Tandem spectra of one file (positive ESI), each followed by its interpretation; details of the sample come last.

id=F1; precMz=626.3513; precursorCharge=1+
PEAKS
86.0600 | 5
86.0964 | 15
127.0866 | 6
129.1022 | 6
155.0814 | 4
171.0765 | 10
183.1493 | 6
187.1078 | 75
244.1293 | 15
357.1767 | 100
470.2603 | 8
Ion C28H48N7O9+, likely [M+H]+ of C28H47N7O9; structure open. This scan alone may not settle the call. Confidence 0.77. RT = 201 s.
Peaks: 470.2603 C21H36N5O7+ | 357.1767 C15H25N4O6+ | 244.1293 C10H18N3O4+ | 187.1078 C8H15N2O3+ | 183.1493 C10H19N2O+ | 171.0765 C7H11N2O3+ | 155.0814 C7H11N2O2+ | 129.1022 C6H13N2O+ | 127.0866 C6H11N2O+ | 86.0964 C5H12N+ | 86.0600 C4H8NO+

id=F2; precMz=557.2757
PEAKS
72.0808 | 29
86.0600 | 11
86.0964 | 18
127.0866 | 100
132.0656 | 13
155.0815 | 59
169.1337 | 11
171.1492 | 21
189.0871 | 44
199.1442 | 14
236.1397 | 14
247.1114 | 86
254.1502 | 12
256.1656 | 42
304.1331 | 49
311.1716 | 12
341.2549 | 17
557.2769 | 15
Low-mass fragments fit 171.1492 C9H19N2O+, 169.1337 C9H17N2O+, 155.0815 C7H11N2O2+, 132.0656 C5H10NO3+, 127.0866 C6H11N2O+, 86.0964 C5H12N+, 86.0600 C4H8NO+, 72.0808 C4H10N+. Formula: undetermined. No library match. RT = 201 s

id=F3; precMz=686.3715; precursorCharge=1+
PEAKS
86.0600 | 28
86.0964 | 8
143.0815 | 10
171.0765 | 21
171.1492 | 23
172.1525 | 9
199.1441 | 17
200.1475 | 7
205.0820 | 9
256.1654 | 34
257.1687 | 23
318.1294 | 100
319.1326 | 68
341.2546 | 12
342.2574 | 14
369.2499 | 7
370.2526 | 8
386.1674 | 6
Ion C30H52N7O11+, likely [M+H]+ of C30H51N7O11; structure open. Confidence 0.74. RT = 201 s.
Peaks: 386.1674 C15H24N5O7+ | 369.2499 C18H33N4O4+ | 341.2546 C17H33N4O3+ | 319.1326 C21H19O3+ | 318.1294 C12H20N3O7+ | 256.1654 C12H22N3O3+ | 205.0820 C7H13N2O5+ | 199.1441 C10H19N2O2+ | 171.1492 C9H19N2O+ | 171.0765 C7H11N2O3+ | 143.0815 C6H11N2O2+ | 86.0964 C5H12N+ | 86.0600 C4H8NO+

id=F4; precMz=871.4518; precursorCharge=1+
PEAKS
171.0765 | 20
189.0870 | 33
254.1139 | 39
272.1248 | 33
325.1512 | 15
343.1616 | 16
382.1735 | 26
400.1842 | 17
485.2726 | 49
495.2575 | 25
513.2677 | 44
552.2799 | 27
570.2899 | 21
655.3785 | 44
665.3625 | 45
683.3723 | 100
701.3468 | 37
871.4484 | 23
Low-mass fragments fit 171.0765 C7H11N2O3+. Formula: undetermined. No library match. RT = 201 s

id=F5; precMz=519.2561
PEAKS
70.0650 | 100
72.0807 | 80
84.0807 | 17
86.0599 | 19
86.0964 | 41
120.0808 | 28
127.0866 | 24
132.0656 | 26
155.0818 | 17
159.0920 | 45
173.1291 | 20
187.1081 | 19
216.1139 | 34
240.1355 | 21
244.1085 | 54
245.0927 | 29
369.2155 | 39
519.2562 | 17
Low-mass fragments fit 159.0920 C10H11N2+, 155.0818 C7H11N2O2+, 132.0656 C5H10NO3+, 127.0866 C6H11N2O+, 120.0808 C8H10N+, 86.0964 C5H12N+, 86.0599 C4H8NO+, 84.0807 C5H10N+, 72.0807 C4H10N+, 70.0650 C4H8N+. Tentative formulas, best first: C23H39N2O11+ (score 0.34, explains 100%); C24H43N2O6S2+ (score 0.08, explains 100%). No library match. RT = 201 s

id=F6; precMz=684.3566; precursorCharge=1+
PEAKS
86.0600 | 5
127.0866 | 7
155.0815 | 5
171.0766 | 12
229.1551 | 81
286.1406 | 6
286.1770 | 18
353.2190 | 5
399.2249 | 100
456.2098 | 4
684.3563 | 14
Best ion formula, uncertain: C30H50N7O11+. This scan alone may not settle the call. Confidence 0.75. RT = 202 s.
Peaks: 684.3563 C30H50N7O11+ precursor | 456.2098 C19H30N5O8+ | 399.2249 C18H31N4O6+ | 353.2190 C17H29N4O4+ | 229.1551 C11H21N2O3+ | 171.0766 C7H11N2O3+ | 155.0815 C7H11N2O2+ | 127.0866 C6H11N2O+ | 86.0600 C4H8NO+

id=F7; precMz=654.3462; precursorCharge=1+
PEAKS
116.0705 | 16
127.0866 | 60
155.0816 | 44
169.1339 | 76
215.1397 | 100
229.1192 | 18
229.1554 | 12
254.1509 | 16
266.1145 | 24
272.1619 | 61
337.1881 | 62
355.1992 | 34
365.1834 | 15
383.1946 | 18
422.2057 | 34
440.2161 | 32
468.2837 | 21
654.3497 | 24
Low-mass fragments fit 169.1339 C9H17N2O+, 155.0816 C7H11N2O2+, 127.0866 C6H11N2O+, 116.0705 C5H10NO2+. Tentative formulas, best first: C29H48N7O10+ (score 0.10, explains 100%). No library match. RT = 202 s

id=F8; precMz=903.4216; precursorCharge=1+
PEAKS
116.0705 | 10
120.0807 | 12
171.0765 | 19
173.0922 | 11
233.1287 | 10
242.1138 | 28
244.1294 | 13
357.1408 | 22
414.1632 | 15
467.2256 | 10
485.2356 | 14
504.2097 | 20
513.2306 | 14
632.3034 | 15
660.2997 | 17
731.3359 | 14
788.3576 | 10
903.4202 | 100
Low-mass fragments fit 173.0922 C7H13N2O3+, 171.0765 C7H11N2O3+, 120.0807 C8H10N+, 116.0705 C5H10NO2+. Formula: undetermined. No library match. RT = 202 s

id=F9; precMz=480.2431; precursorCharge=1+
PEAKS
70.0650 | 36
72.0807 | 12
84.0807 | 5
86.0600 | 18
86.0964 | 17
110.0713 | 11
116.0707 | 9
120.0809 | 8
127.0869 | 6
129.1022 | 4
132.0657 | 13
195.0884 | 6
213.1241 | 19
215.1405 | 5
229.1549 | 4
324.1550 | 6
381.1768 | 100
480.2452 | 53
Ion C20H35N5NaO7+, likely [M+Na]+ of C20H35N5O7; structure open. Class: Carboxylic acids and derivatives. This ion alone may not settle the call. Confidence 0.90. RT = 203 s.
Peaks: 480.2452 C20H35N5NaO7+ precursor | 381.1768 C17H25N4O6+ loss of C3H10NNaO | 324.1550 C15H22N3O5+ | 229.1549 C11H21N2O3+ | 215.1405 C13H20NaO+ | 132.0657 C5H10NO3+ | 129.1022 C6H13N2O+ | 127.0869 C6H11N2O+ | 120.0809 C8H10N+ | 116.0707 C5H10NO2+ | 110.0713 C5H8N3+ | 86.0964 C5H12N+ | 86.0600 C4H8NO+ | 84.0807 C5H10N+ | 72.0807 C4H10N+ | 70.0650 C4H8N+

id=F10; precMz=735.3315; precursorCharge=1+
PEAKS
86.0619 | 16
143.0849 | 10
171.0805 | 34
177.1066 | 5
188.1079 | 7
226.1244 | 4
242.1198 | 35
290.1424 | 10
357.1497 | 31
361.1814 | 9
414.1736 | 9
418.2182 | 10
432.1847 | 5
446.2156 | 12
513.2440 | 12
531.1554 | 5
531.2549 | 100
Ion C32H47N8O12+, likely [M+H]+ of C32H46N8O12; structure open. This scan alone may not settle the call. Confidence 0.76. RT = 203 s.
Peaks: 361.1814 C12H29N2O10+ | 188.1079 C12H14NO+ | 171.0805 C12H11O+ | 143.0849 C11H11+
Possible structures for C32H46N8O12 [M+H]+ (probability): CC(NC(=O)CNC(=O)C1CC(O)CN1C(=O)C(Cc1ccccc1)NC(=O)CN)C(=O)NC(CC(=O)O)C(=O)NCC(=O)NC(C(=O)O)C(C)C (in silico) 0.10 | not listed 0.90

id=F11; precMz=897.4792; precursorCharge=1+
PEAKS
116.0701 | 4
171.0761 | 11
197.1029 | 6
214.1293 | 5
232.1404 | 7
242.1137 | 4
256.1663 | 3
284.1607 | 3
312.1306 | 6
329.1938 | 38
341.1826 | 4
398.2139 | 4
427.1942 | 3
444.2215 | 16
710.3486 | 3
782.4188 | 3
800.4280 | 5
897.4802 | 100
Low-mass fragments fit 171.0761 C7H11N2O3+, 116.0701 C5H10NO2+. Formula: undetermined. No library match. RT = 204 s

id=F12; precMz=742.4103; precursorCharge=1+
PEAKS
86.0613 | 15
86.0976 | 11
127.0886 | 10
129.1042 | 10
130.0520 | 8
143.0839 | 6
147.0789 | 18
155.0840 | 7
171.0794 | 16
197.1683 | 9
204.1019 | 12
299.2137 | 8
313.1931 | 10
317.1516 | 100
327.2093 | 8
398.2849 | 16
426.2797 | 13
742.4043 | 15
Best ion formula, uncertain: C32H56N9O11+. This scan alone may not settle the call. Confidence 0.76. RT = 204 s.
Peaks: 742.4043 C32H56N9O11+ precursor | 327.2093 C9H27N8O5+ | 313.1931 C8H25N8O5+ | 204.1019 C12H14NO2+ | 171.0794 C10H9N3+• | 147.0789 C8H9N3+•

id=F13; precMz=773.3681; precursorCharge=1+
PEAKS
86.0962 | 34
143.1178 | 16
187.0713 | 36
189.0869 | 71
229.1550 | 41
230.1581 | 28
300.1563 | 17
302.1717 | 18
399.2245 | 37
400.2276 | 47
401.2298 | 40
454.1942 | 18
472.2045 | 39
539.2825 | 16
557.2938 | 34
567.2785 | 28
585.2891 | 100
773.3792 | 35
Low-mass fragments fit 143.1178 C7H15N2O+, 86.0962 C5H12N+. Formula: undetermined. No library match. RT = 204 s

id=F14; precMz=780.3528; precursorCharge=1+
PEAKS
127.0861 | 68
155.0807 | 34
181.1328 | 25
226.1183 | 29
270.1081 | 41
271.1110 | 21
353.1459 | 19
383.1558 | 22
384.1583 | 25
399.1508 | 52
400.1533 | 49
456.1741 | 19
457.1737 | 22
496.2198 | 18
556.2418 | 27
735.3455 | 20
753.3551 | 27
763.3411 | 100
Formula: undetermined. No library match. RT = 204 s

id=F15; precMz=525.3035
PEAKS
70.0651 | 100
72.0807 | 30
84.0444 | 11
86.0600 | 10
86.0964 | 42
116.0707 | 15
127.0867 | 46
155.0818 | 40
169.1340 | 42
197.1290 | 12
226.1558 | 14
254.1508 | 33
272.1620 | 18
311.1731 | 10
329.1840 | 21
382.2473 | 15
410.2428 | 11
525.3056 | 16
Low-mass fragments fit 169.1340 C9H17N2O+, 155.0818 C7H11N2O2+, 127.0867 C6H11N2O+, 116.0707 C5H10NO2+, 86.0964 C5H12N+, 86.0600 C4H8NO+, 84.0444 C4H6NO+, 72.0807 C4H10N+, 70.0651 C4H8N+. Tentative formulas, best first: C24H41N6O7+ (score 0.10, explains 100%). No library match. RT = 205 s

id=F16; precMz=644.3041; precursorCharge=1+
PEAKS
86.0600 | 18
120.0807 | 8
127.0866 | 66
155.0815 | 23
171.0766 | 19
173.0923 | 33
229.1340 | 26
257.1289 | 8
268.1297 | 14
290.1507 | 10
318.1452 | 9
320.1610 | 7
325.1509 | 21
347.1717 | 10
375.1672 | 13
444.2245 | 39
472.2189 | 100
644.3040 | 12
Ion C30H42N7O9+, likely [M+H]+ of C30H41N7O9; structure open. Confidence 0.71. RT = 205 s.
Peaks: 644.3040 C30H42N7O9+ precursor | 472.2189 C23H30N5O6+ | 375.1672 C18H23N4O5+ | 347.1717 C17H23N4O4+ | 325.1509 C14H21N4O5+ | 290.1507 C15H20N3O3+ | 257.1289 C15H17N2O2+ | 229.1340 C14H17N2O+ | 173.0923 C7H13N2O3+ | 171.0766 C7H11N2O3+ | 155.0815 C7H11N2O2+ | 127.0866 C6H11N2O+ | 120.0807 C8H10N+ | 86.0600 C4H8NO+

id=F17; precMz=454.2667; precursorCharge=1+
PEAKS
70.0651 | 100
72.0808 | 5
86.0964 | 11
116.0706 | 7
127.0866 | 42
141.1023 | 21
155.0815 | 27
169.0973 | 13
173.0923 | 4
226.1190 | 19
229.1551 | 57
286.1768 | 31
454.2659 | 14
Ion C21H36N5O6+, likely [M+H]+ of C21H35N5O6; structure open. Confidence 0.74. RT = 206 s.
Peaks: 454.2659 C21H36N5O6+ precursor | 286.1768 C13H24N3O4+ | 229.1551 C11H21N2O3+ | 226.1190 C10H16N3O3+ | 173.0923 C7H13N2O3+ | 169.0973 C8H13N2O2+ | 155.0815 C7H11N2O2+ | 141.1023 C7H13N2O+ | 127.0866 C6H11N2O+ | 116.0706 C5H10NO2+ | 86.0964 C5H12N+ | 72.0808 C4H10N+ | 70.0651 C4H8N+

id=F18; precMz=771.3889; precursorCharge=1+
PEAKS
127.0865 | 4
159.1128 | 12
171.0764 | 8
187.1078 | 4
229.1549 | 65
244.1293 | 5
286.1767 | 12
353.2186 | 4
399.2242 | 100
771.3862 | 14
Best ion formula, uncertain: C33H55N8O13+. Confidence 0.54. RT = 206 s.
Peaks: 771.3862 C33H55N8O13+ precursor | 244.1293 C10H18N3O4+ | 229.1549 C11H21N2O3+ | 187.1078 C8H15N2O3+ | 171.0764 C7H11N2O3+ | 159.1128 C7H15N2O2+ | 127.0865 C6H11N2O+

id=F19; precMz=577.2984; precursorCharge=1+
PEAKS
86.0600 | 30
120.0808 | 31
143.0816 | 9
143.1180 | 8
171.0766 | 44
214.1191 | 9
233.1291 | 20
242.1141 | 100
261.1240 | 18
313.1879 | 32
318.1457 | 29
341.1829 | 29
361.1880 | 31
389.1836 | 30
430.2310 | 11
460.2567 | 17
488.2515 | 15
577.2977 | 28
Best ion formula, uncertain: C25H42N6NaO8+. This ion alone may not settle the call. Confidence 0.59. RT = 206 s.
Peaks: 577.2977 C25H42N6NaO8+ precursor | 488.2515 C24H34N5O6+ loss of CH8NNaO2 | 460.2567 C23H34N5O5+ | 361.1880 C18H25N4O4+ | 318.1457 C16H20N3O4+ | 242.1141 C10H16N3O4+ | 233.1291 C13H17N2O2+ | 214.1191 C9H16N3O3+ | 171.0766 C7H11N2O3+ | 143.1180 C7H15N2O+ | 143.0816 C6H11N2O2+ | 120.0808 C8H10N+ | 86.0600 C4H8NO+

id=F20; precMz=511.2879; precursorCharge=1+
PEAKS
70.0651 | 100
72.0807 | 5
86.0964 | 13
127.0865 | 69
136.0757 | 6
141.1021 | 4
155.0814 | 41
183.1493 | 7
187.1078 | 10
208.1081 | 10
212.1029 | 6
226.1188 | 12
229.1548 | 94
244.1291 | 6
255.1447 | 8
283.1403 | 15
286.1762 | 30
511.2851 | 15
Ion C23H39N6O7+, likely [M+H]+ of C23H38N6O7; structure open. Confidence 0.73. RT = 206 s.
Peaks: 511.2851 C23H39N6O7+ precursor | 286.1762 C13H24N3O4+ | 283.1403 C12H19N4O4+ | 244.1291 C10H18N3O4+ | 229.1548 C11H21N2O3+ | 226.1188 C10H16N3O3+ | 212.1029 C9H14N3O3+ | 208.1081 C10H14N3O2+ | 187.1078 C8H15N2O3+ | 183.1493 C10H19N2O+ | 155.0814 C7H11N2O2+ | 141.1021 C7H13N2O+ | 136.0757 C8H10NO+ | 127.0865 C6H11N2O+ | 86.0964 C5H12N+ | 72.0807 C4H10N+ | 70.0651 C4H8N+

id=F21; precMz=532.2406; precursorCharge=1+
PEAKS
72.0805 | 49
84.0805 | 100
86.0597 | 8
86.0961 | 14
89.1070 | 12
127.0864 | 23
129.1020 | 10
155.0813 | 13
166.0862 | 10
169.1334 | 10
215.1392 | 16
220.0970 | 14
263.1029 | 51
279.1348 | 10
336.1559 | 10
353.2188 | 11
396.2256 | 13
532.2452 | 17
Best ion formula, uncertain: C23H35N5NaO8+. This ion alone may not settle the call. Confidence 0.51. RT = 207 s.
Peaks: 263.1029 C13H15N2O4+ | 220.0970 C12H14NO3+ | 215.1392 C10H19N2O3+ | 169.1334 C9H17N2O+ | 166.0862 C9H12NO2+ | 155.0813 C7H11N2O2+ | 129.1020 C6H13N2O+ | 127.0864 C6H11N2O+ | 89.1070 C4H13N2+ | 86.0961 C5H12N+ | 86.0597 C4H8NO+ | 84.0805 C5H10N+ | 72.0805 C4H10N+

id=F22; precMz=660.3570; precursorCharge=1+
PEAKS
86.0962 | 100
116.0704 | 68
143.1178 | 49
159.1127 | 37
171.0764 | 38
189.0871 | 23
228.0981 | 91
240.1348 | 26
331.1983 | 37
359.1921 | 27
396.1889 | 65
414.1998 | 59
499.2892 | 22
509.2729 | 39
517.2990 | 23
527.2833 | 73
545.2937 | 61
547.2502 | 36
Ion C28H50N7O11+, likely [M+H]+ of C28H49N7O11; structure open. Confidence 0.83. RT = 207 s.
Peaks: 547.2502 C25H35N6O8+ | 396.1889 C17H26N5O6+ | 331.1983 C14H27N4O5+ | 240.1348 C11H18N3O3+ | 228.0981 C9H14N3O4+ | 189.0871 C7H13N2O4+ | 171.0764 C7H11N2O3+ | 159.1127 C7H15N2O2+ | 143.1178 C7H15N2O+ | 116.0704 C5H10NO2+ | 86.0962 C5H12N+

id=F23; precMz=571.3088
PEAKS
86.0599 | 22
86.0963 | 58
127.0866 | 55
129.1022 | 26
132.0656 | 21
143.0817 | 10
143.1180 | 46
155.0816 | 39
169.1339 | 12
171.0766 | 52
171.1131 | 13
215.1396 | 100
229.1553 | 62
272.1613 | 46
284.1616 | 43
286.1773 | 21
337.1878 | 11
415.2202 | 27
Ion C25H43N6O9+, likely [M+H]+ of C25H42N6O9; structure open. This scan alone may not settle the call. Confidence 0.75. RT = 207 s.
Peaks: 337.1878 C16H25N4O4+ | 272.1613 C12H22N3O4+ | 229.1553 C11H21N2O3+ | 215.1396 C10H19N2O3+ | 171.1131 C8H15N2O2+ | 171.0766 C7H11N2O3+ | 169.1339 C9H17N2O+ | 155.0816 C7H11N2O2+ | 143.1180 C7H15N2O+ | 143.0817 C6H11N2O2+ | 132.0656 C5H10NO3+ | 129.1022 C6H13N2O+ | 127.0866 C6H11N2O+ | 86.0963 C5H12N+ | 86.0599 C4H8NO+

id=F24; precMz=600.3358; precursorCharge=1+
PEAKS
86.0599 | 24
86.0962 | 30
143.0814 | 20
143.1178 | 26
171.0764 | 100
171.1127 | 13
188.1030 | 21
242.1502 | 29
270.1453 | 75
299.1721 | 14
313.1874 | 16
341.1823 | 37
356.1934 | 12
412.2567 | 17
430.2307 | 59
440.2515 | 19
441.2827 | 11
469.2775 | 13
Best ion formula, uncertain: C26H46N7O9+. Confidence 0.64. RT = 208 s.
Peaks: 469.2775 C21H37N6O6+ | 441.2827 C20H37N6O5+ | 440.2515 C20H34N5O6+ | 430.2307 C18H32N5O7+ | 356.1934 C15H26N5O5+ | 341.1823 C15H25N4O5+ | 313.1874 C14H25N4O4+ | 299.1721 C13H23N4O4+ | 242.1502 C11H20N3O3+ | 188.1030 C7H14N3O3+ | 171.1127 C8H15N2O2+ | 171.0764 C7H11N2O3+ | 143.1178 C7H15N2O+ | 143.0814 C6H11N2O2+ | 86.0962 C5H12N+ | 86.0599 C4H8NO+
Possible structures for C26H45N7O9 [M+H]+ (probability): CC(C)CC(NC(=O)CNC(=O)C(CC(C)C)NC(=O)C(CCC(N)=O)NC(=O)CNC(=O)C1CC(O)CN1)C(=O)O 0.21 | CC(C)CC(NC(=O)C(NC(=O)C(C)NC(=O)C(CCC(N)=O)NC(=O)CNC(=O)C1CC(O)CN1)C(C)C)C(=O)O 0.04 | not listed 0.75

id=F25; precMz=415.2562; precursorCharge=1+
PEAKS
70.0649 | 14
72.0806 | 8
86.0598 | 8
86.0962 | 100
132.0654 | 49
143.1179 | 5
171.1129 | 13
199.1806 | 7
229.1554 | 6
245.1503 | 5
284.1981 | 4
Best ion formula, uncertain: C19H35N4O6+. Confidence 0.59. RT = 208 s.
Peaks: 245.1503 C11H21N2O4+ | 229.1554 C11H21N2O3+ | 199.1806 C11H23N2O+ | 171.1129 C8H15N2O2+ | 143.1179 C7H15N2O+ | 132.0654 C5H10NO3+ | 86.0962 C5H12N+ | 86.0598 C4H8NO+ | 72.0806 C4H10N+ | 70.0649 C4H8N+

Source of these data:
Source: Burkholderia
MS platform: Orbitrap ID-X
Method: Orbitrap ID-X LC-MS/MS
Medium: 2S4G
Extract: methanol pellet extraction
Title: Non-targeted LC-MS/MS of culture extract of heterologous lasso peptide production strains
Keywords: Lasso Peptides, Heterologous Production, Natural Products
